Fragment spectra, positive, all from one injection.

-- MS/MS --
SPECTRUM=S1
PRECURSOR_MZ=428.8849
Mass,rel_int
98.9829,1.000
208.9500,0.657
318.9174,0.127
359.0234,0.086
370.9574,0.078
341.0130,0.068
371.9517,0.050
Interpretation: Likely inorganic or metal-containing ion. Retention time: 468 s.

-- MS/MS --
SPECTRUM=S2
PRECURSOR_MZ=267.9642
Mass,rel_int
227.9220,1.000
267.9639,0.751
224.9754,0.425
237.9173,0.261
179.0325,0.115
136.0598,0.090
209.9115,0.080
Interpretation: Likely inorganic or metal-containing ion. Retention time: 469 s.

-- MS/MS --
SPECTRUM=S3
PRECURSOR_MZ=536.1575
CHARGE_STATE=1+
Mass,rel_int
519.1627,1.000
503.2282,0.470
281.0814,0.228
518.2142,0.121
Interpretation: Likely siloxane background ion. A better scan would help confirm this. Retention time: 473 s.

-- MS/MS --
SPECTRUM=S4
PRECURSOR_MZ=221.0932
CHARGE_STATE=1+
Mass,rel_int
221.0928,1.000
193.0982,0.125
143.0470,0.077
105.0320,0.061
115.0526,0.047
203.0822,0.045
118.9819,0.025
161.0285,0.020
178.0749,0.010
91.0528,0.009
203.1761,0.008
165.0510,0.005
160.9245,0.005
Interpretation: Losses from the precursor: H2O to 203.0822, CO to 193.0982, C6H6 to 143.0470. Tentative formulas, best first: C14H14NaO+, score 0.10. Retention time: 475 s.

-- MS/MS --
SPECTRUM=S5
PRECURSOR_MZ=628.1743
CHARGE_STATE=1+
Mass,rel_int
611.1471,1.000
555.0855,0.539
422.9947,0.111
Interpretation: Losses from the precursor: NH3 to 611.1471. Tentative formulas, best first: C33H30N3O8S+, score 0.24. Retention time: 491 s.

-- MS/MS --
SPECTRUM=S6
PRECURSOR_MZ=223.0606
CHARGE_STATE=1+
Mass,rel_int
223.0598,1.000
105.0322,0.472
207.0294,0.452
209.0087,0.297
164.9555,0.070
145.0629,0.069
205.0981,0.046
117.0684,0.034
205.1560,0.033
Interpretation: Likely siloxane background ion. A better scan would help confirm this. Retention time: 494 s.

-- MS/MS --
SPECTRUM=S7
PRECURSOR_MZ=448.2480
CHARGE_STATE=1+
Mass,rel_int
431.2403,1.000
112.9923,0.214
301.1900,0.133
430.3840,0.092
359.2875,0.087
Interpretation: Tentative composition C28H34NO4+. Some main peaks are unassigned, so the spectrum may be mixed. Retention time: 503 s.

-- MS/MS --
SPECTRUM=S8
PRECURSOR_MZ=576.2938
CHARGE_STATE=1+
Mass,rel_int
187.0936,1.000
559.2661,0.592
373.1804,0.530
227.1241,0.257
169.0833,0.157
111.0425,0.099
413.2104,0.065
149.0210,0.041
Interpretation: Losses from the precursor: NH3 to 559.2661. Tentative formulas, best first: C32H43NNaO7+, score 0.44. Retention time: 506 s.

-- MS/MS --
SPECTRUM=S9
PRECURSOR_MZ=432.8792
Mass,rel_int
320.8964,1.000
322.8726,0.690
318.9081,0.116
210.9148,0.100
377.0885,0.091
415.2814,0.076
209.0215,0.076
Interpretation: Likely inorganic or metal-containing ion. A better scan would help confirm this. Retention time: 510 s.

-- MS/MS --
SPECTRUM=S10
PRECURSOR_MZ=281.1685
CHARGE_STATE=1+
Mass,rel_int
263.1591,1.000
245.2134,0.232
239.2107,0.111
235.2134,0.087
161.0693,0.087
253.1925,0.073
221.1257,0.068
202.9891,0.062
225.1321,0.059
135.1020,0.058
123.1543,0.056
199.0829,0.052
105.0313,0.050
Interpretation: Losses from the precursor: H2O to 263.1591. Tentative formulas, best first: C15H25N2OS+, score 0.13. Retention time: 514 s.

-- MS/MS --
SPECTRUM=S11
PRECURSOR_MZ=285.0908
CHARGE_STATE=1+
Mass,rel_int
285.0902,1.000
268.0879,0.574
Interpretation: Tentative formulas, best first: C20H13O2+, score 0.89. Top candidate: [M+H]+ of C20H12O2. Retention time: 525 s.

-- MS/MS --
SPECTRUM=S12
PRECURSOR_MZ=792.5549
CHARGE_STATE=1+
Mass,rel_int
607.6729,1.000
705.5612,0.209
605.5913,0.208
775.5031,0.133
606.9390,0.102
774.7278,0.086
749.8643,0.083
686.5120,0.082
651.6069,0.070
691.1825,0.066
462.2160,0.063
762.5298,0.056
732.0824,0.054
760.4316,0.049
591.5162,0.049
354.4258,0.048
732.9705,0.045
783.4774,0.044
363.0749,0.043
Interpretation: Tentative composition C45H79NO8P+. Some main peaks are unassigned, so the spectrum may be mixed. Retention time: 538 s.

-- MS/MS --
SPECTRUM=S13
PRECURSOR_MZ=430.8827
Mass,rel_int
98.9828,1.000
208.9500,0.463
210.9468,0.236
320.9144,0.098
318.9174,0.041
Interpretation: Likely inorganic or metal-containing ion. Retention time: 538 s.

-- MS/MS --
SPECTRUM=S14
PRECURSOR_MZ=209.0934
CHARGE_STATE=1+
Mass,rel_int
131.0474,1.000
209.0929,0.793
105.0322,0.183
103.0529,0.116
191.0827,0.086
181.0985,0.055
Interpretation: Losses from the precursor: C6H6 to 131.0474. Tentative formulas, best first: C13H14NaO+, score 0.18. Retention time: 539 s.

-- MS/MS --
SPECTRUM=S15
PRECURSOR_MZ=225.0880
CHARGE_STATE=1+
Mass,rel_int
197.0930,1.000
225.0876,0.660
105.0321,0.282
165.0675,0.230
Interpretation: Losses from the precursor: CO to 197.0930, C2H4O2 to 165.0675. Tentative formulas, best first: C10H13N2O4+, score 0.20. Retention time: 540 s.

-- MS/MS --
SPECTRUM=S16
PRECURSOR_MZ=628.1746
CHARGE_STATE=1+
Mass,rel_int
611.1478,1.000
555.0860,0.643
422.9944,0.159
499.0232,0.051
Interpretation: Losses from the precursor: NH3 to 611.1478. Tentative formulas, best first: C33H30N3O8S+, score 0.23. Retention time: 553 s.

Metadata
Organism or sample type: Homo sapiens
MS platform: LTQ Orbitrap Velos
Time: 36 h
Strain: Calu-3
Method: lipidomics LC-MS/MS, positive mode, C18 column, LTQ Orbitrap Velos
Treatment: pandemic H1N1 influenza virus (Cal04)
Material: cultured lung cells, lipid extract
Extract: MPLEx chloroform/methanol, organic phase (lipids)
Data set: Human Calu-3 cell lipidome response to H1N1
Tags: omics, lipidomics, H7N9
